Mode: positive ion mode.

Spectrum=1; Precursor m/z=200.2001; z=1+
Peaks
57.892 / 0.05
62.054 / 0.05
74.097 / 0.13 "C4H12N+ loss of C8H14O"
90.957 / 0.06
95.086 / 0.09 "C7H11+ loss of C5H15NO"
109.102 / 0.06 "C8H13+ loss of C4H13NO"
200.201 / 1.00 "C12H26NO+ precursor"
END
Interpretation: Ion C12H26NO+, likely [M+H]+ of C12H25NO; structure open. Estimated probability 0.70. Observed at 815 s.
Chance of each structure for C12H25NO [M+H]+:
- N,N-diethyloctanamide, CCCCCCCC(=O)N(CC)CC (0.15)
- not listed (0.85)

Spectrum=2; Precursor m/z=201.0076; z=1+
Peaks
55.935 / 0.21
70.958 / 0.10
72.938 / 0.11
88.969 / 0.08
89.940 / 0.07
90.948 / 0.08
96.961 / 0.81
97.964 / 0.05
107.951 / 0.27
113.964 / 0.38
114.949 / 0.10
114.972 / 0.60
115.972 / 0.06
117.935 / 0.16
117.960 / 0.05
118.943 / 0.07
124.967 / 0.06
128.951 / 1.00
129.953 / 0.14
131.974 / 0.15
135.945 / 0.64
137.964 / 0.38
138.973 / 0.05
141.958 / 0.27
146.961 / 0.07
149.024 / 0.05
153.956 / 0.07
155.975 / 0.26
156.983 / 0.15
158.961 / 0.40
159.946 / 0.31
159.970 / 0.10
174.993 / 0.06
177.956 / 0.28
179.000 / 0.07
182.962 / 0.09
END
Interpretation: Reads as inorganic or metal-containing ion. Estimated probability 0.80. Observed at 861 s.

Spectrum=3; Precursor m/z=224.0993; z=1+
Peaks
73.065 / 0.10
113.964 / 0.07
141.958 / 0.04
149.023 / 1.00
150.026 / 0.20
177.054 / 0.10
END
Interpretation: Ion C12H15O4+, likely [M+H]+ of C12H14O4; structure open. What was isolated is the M+1 isotope of that ion. Estimated probability 0.78. Observed at 564 s.

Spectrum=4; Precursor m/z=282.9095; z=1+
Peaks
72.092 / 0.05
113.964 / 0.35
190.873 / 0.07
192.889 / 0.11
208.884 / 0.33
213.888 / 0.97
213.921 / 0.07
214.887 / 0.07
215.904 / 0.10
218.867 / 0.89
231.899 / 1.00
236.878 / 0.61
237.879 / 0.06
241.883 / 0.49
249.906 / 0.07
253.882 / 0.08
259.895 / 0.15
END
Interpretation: Reads as inorganic or metal-containing ion. Estimated probability 0.80. Observed at 864 s.

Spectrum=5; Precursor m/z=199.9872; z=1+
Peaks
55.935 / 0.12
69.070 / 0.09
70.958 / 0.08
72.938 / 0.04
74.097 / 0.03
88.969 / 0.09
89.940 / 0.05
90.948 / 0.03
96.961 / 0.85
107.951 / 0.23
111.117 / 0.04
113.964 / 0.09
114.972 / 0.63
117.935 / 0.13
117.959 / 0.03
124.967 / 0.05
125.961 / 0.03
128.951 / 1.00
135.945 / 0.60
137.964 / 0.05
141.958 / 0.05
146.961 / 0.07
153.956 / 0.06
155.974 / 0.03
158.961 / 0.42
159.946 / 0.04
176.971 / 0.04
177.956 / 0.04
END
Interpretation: Reads as inorganic or metal-containing ion. Estimated probability 0.80. Observed at 867 s.

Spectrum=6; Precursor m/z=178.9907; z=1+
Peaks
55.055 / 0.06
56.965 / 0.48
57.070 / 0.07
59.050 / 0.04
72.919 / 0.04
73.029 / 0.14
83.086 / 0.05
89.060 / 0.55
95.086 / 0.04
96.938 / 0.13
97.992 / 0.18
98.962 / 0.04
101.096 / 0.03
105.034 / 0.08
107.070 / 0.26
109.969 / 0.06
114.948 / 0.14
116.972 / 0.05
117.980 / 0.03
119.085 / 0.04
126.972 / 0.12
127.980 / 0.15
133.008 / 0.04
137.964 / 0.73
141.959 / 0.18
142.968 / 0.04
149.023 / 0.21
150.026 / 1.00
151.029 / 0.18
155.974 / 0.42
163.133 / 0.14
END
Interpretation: No confident match or formula. Observed at 854 s.

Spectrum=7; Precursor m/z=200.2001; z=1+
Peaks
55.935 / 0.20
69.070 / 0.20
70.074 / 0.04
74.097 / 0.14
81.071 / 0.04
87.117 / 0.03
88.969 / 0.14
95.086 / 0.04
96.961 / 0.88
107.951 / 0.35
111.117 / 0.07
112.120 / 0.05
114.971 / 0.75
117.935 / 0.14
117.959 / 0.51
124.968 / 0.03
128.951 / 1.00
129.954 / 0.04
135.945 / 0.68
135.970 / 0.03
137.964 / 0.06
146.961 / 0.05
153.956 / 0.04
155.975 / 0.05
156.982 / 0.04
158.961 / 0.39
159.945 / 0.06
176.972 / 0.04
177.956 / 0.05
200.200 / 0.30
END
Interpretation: Ion C12H26NO+, likely [M+H]+ of C12H25NO; structure open. Much of the strong signal is not assigned to this ion. Observed at 600 s.

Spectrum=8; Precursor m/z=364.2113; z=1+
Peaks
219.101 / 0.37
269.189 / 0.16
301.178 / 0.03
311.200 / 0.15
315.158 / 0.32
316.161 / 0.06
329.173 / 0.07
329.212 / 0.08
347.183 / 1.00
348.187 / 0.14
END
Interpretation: Ion C20H30NO5+, likely [M+NH4]+ of C20H26O5; structure open. Observed at 526 s.

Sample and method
Listed for the study as a whole: Bacteria, Fungi
Acquired on: Q Exactive Plus
Sample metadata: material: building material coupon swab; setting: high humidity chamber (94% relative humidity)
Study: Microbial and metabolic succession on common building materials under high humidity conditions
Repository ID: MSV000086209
